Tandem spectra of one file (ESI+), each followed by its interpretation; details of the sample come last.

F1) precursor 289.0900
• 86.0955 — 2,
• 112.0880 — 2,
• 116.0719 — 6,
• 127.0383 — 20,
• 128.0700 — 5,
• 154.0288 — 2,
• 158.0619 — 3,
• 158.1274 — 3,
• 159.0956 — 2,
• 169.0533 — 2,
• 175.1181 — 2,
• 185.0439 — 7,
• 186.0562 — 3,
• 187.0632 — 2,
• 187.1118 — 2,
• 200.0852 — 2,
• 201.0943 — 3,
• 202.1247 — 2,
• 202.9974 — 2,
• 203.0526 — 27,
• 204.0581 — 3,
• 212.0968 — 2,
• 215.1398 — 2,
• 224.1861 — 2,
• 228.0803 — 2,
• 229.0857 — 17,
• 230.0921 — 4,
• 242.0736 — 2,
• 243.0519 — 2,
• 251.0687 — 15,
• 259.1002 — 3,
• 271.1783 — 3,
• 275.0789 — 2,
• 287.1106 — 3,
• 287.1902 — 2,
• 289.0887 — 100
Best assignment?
Ion C10H18NaO8+, likely [M+Na]+ of C10H18O8; structure open. RT 28 s.

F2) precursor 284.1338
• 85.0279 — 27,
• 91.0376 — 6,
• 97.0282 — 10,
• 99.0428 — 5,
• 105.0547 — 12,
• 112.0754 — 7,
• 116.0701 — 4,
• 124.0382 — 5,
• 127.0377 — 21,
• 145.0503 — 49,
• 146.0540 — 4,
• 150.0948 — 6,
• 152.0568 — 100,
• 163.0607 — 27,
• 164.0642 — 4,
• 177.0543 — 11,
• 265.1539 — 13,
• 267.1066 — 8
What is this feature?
Ion formula probably C10H22NO8+. This ion alone may not settle the call. RT 35 s.

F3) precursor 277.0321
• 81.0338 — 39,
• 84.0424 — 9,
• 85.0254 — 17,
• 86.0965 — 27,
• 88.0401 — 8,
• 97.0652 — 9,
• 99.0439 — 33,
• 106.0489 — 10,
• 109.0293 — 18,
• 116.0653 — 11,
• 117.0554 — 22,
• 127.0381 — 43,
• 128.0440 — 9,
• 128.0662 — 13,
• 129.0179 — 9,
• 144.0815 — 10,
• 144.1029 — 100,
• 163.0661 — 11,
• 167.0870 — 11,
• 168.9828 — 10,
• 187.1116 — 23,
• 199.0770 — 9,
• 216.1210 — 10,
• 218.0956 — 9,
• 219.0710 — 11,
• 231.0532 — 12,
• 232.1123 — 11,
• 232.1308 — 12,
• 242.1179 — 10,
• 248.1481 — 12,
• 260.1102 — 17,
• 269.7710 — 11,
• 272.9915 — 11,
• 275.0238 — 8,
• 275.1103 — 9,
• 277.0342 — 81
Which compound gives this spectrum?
Small ions: 117.0554 C5H9O3+, 88.0401 C3H6NO2+, 81.0338 C5H5O+. RT 21 s.

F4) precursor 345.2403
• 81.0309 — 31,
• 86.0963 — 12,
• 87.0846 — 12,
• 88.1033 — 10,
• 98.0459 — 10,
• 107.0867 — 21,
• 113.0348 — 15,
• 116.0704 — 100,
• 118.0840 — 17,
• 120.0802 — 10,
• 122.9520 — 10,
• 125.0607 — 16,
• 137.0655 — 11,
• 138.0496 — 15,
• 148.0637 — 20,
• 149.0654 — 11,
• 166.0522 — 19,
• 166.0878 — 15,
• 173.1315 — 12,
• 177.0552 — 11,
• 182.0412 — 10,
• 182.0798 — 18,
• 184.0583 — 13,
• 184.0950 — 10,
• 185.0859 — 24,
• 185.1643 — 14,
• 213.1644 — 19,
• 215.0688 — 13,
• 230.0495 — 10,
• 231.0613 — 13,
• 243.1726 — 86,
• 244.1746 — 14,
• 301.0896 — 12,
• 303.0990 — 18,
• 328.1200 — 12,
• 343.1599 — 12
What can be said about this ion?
Small ions: 173.1315 C13H17+, 120.0802 C8H10N+, 116.0704 C5H10NO2+, 113.0348 C4H5N2O2+, 86.0963 C5H12N+. RT 42 s.

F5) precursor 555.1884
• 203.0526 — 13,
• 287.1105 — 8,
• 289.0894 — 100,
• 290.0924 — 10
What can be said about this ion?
Ion formula probably C20H36NaO16+. RT 35 s.
Peak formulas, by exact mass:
289.0894 C10H18NaO8+
287.1105 C11H20NaO7+
203.0526 C6H12NaO6+

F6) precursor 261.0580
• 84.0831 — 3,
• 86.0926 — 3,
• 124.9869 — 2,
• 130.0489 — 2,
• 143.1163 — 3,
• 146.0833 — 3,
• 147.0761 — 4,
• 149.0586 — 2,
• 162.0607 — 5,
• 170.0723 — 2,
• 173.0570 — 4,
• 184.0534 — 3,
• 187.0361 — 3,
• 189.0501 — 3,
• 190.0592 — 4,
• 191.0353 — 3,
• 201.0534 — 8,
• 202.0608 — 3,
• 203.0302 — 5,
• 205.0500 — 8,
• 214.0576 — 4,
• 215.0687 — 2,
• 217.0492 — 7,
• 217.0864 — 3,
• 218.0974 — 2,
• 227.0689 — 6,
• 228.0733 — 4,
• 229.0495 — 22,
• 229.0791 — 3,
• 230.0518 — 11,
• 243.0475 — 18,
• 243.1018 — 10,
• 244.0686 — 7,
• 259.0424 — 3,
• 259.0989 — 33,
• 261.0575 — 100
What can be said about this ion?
Ion formula probably C8H14NaO8+. This spectrum alone may not be enough to confirm it. RT 22 s.

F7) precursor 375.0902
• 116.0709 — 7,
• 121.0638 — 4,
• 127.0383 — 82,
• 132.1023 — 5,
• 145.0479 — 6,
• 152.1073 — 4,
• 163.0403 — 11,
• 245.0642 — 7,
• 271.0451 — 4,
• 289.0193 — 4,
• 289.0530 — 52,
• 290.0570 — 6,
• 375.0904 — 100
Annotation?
Ion formula probably C15H19O11+. A better scan would help confirm this. RT 31 s.
Peak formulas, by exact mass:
375.0904 precursor
289.0193 C10H9O10+ loss of C5H10O
271.0451 C11H11O8+
245.0642 C10H13O7+
127.0383 C6H7O3+
121.0638 C8H9O+

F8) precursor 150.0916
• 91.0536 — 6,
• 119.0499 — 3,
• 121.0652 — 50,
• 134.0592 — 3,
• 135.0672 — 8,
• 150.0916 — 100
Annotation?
[M+H-H2O]+ of C9H13NO2; best candidate, uncertain: Synephrine, CNCC(O)c1ccc(O)cc1. Likely class: Phenols. RT 27 s.
Peak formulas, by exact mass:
150.0916 precursor
135.0672 C8H9NO+•
134.0592 C8H8NO+ loss of CH4
121.0652 C8H9O+ loss of CH3N
119.0499 C8H7O+ loss of CH5N
91.0536 C7H7+ loss of C2H5NO
Candidates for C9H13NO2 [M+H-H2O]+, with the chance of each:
Synephrine, CNCC(O)c1ccc(O)cc1 (63%)
none of these (37%)

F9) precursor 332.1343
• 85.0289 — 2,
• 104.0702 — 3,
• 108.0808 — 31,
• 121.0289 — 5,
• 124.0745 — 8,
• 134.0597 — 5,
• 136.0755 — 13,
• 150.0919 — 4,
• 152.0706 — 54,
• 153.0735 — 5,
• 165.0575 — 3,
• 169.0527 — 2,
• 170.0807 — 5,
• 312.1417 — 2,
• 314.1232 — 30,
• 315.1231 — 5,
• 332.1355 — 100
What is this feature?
Tentatively Pyridoxine + O-Hex, Cc1ncc(COC2OC(CO)C(O)C(O)C2O)c(CO)c1O or a related isomer (C14H21NO8, [M+H]+). Likely class: Pyridines and derivatives. RT 24 s.
Peak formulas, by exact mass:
332.1355 precursor
314.1232 C14H20NO7+ loss of H2O
170.0807 C8H12NO3+
152.0706 C8H10NO2+
150.0919 C9H12NO+
136.0755 C8H10NO+
134.0597 C8H8NO+
121.0289 C7H5O2+
108.0808 C7H10N+
104.0702 C4H10NO2+
85.0289 C4H5O2+
Candidates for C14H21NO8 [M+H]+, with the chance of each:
Pyridoxine + O-Hex, Cc1ncc(COC2OC(CO)C(O)C(O)C2O)c(CO)c1O (23%)
Cc1ncc(COCC2OC(O)C(O)C(O)C2O)c(CO)c1O (6%)
Cc1ncc(COC2(CO)OC(CO)C(O)C2O)c(CO)c1O (4%)
none of these (67%)

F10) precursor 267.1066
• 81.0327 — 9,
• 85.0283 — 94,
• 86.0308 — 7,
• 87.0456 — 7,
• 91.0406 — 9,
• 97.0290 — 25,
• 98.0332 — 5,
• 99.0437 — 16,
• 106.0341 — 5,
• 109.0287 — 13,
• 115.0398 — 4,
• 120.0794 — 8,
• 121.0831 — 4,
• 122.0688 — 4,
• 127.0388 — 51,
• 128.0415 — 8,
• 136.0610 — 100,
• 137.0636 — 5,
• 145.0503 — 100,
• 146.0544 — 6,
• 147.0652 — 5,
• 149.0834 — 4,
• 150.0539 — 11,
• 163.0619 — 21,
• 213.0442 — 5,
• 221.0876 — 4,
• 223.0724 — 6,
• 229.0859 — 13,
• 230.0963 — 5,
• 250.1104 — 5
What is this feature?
Ion formula probably C10H19O8+. RT 37 s.
Peak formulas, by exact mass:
147.0652 C6H11O4+
145.0503 C6H9O4+
127.0388 C6H7O3+
115.0398 C5H7O3+
109.0287 C6H5O2+
99.0437 C5H7O2+
97.0290 C5H5O2+
85.0283 C4H5O2+
81.0327 C5H5O+

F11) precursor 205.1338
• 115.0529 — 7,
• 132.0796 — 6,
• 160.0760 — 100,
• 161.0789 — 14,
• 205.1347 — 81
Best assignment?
Ion C12H17N2O+, likely [M+H]+ of C12H16N2O; structure open. Likely class: Indoles and derivatives. A better scan would help confirm this. RT 44 s.
Peak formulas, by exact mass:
205.1347 precursor
160.0760 C10H10NO+ loss of C2H7N
Candidates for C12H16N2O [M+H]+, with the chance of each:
Psilocin, CN(C)CCc1c[nH]c2cccc(O)c12 (28%)
Bufotenine, CN(C)CCc1c[nH]c2ccc(O)cc12 (3%)
none of these (69%)

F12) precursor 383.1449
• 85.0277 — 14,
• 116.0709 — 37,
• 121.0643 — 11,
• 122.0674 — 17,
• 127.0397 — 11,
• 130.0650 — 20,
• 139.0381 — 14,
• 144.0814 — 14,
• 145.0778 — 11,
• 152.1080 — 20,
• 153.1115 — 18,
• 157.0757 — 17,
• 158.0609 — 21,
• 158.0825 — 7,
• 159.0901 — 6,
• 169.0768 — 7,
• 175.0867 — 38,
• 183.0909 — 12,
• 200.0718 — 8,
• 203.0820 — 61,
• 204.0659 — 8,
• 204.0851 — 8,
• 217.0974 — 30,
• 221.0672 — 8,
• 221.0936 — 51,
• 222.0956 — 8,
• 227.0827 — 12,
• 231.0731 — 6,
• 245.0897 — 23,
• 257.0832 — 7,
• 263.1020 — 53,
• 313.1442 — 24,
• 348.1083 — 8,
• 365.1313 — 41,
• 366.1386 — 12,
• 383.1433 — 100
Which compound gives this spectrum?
Ion C17H23N2O8+, likely [M+H]+ of C17H22N2O8; structure open. RT 33 s.
Peak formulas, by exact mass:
383.1433 precursor
348.1083 C17H18NO7+ loss of H2O + NH3
263.1020 C13H15N2O4+
245.0897 C10H15NO6+•
231.0731 C9H13NO6+•
221.0672 C11H11NO4+•
217.0974 C12H13N2O2+
204.0659 C11H10NO3+
203.0820 C11H11N2O2+
183.0909 C12H11N2+
175.0867 C10H11N2O+
169.0768 C11H9N2+
158.0609 C10H8NO+
157.0757 C10H9N2+
144.0814 C10H10N+
139.0381 C7H7O3+
130.0650 C9H8N+
127.0397 C6H7O3+
121.0643 C8H9O+
116.0709 C5H10NO2+
85.0277 C4H5O2+

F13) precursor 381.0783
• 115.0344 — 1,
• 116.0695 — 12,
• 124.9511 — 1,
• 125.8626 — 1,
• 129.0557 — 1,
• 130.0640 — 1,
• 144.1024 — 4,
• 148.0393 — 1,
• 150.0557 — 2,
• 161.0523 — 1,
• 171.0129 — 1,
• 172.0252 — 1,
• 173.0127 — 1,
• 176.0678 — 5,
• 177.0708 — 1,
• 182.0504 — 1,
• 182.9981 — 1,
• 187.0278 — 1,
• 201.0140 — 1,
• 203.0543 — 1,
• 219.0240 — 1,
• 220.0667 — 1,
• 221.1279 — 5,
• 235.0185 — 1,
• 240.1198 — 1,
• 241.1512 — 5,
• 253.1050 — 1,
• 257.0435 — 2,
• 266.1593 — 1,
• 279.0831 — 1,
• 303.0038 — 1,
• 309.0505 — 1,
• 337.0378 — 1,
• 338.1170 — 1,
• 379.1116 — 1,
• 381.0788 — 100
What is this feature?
Neutral losses: C6H12O6 to 201.0140. Small ions: 144.1024 C7H14NO2+. RT 16 s.

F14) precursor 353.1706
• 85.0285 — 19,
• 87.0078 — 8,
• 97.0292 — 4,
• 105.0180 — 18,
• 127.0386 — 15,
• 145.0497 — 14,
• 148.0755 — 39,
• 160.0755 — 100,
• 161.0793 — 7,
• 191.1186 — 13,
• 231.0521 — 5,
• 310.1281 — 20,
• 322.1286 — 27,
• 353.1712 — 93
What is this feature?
Tentatively CNCCc1c[nH]c2ccc(OC3OC(CO)C(O)C(O)C3O)cc12 or a related isomer (C17H24N2O6, [M+H]+). RT 35 s.
Peak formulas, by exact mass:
353.1712 precursor
322.1286 C16H20NO6+ loss of CH5N
310.1281 C15H20NO6+ loss of C2H5N
191.1186 C11H15N2O+
160.0755 C10H10NO+
148.0755 C9H10NO+
145.0497 C6H9O4+
127.0386 C6H7O3+
105.0180 C3H5O4+
97.0292 C5H5O2+
87.0078 C3H3O3+
85.0285 C4H5O2+
Candidates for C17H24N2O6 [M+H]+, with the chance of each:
CNCCc1c[nH]c2ccc(OC3OC(CO)C(O)C(O)C3O)cc12 (60%)
CNCCc1c[nH]c2cc(OC3OC(CO)C(O)C(O)C3O)ccc12 (in silico) (3%)
none of these (37%)

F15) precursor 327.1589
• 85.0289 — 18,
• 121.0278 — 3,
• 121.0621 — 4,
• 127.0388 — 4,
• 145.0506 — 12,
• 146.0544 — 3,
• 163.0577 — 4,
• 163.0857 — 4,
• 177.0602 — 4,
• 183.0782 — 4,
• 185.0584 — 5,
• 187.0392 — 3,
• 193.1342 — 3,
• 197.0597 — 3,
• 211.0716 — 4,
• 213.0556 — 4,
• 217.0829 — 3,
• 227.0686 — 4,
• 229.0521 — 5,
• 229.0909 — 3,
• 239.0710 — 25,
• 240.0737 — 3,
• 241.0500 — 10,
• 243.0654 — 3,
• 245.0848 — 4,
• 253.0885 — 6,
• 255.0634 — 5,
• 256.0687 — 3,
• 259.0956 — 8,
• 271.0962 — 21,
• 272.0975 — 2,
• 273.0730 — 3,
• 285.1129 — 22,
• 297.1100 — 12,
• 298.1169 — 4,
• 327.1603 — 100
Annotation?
Neutral losses: C3H6 to 285.1129, C4H8 to 271.0962, C5H8 to 259.0956. Small ions: 85.0289 C4H5O2+. RT 34 s.

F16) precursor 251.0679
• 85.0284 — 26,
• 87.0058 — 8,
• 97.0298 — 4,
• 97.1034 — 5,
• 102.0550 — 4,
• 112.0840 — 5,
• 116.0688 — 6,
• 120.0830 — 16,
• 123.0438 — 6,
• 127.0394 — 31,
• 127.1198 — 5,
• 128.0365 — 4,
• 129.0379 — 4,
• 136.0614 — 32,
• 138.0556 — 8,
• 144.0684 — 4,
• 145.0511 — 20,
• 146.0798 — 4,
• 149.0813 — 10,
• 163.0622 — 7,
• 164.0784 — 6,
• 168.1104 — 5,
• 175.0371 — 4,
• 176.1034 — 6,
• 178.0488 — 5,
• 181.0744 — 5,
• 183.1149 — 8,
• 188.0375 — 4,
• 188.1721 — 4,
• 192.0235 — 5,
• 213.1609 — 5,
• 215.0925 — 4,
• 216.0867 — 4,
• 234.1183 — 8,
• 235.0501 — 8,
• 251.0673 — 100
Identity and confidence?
Small ions: 138.0556 C7H8NO2+, 127.0394 C6H7O3+, 102.0550 C4H8NO2+, 85.0284 C4H5O2+. RT 35 s.

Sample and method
Source: Citrus sinensis
Mass spectrometer: maXis 4G
Preparation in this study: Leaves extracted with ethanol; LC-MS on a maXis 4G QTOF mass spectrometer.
Method: maXis 4G LC-MS
Extract: ethanol
Material: leaf
Study: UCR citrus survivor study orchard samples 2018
